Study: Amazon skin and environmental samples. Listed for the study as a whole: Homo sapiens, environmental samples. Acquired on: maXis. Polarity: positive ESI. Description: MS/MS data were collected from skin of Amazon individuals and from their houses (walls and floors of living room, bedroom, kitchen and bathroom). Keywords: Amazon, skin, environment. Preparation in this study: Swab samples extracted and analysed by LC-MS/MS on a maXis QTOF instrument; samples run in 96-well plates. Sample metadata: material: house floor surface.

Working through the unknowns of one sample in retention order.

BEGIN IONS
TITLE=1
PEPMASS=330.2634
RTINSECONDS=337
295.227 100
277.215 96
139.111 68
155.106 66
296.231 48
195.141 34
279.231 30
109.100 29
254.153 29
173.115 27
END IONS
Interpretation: The ion is C18H36NO4+.

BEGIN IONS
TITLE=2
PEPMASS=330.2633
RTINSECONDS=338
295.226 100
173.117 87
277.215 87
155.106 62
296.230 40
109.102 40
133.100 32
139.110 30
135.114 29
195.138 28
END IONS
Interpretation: The ion is C18H36NO4+.

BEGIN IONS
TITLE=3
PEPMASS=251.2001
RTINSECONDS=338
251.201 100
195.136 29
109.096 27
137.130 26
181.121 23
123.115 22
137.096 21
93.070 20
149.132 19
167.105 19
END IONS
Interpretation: The ion is C16H27O2+. A better scan would help confirm this.

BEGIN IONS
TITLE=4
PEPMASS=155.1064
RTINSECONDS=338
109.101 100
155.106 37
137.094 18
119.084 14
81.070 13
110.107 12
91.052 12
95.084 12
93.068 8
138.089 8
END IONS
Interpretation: The ion is C9H15O2+. A better scan would help confirm this.
Annotated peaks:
81.070 C6H9+ (loss of C3H6O2)
109.101 C8H13+ (loss of CH2O2)
155.106 precursor

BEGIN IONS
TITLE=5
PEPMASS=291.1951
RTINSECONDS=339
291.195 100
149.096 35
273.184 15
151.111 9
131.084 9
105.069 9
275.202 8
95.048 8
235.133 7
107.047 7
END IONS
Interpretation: The ion is C18H27O3+.

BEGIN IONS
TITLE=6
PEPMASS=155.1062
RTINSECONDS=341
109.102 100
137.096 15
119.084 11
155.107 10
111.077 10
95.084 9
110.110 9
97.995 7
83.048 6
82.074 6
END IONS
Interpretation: Ion C9H15O2+, likely [M+H]+ of C9H14O2; structure open. A better scan would help confirm this.
Annotated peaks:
109.102 C8H13+ (loss of CH2O2)
137.096 C9H13O+ (loss of H2O)
155.107 precursor
Candidates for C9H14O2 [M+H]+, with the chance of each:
2-nonen-4-olide, CCCCCC1C=CC(=O)O1 39%
2-butan-2-yl-2,3-dihydropyran-6-one, CCC(C)C1CC=CC(=O)O1 5%
2-butyl-3-methyl-2H-furan-5-one, CCCCC1OC(=O)C=C1C 3%
none of these 53%

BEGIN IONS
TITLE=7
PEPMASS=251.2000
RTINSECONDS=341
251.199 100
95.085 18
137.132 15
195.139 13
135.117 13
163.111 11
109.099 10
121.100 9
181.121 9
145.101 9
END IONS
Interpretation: Tentatively the lipid FA 16:3 (C16H26O2, [M+H]+).

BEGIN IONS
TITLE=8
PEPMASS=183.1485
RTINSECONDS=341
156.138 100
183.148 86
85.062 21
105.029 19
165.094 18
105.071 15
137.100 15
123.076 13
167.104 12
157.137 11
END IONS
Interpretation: The ion is C10H19N2O+. A better scan would help confirm this.
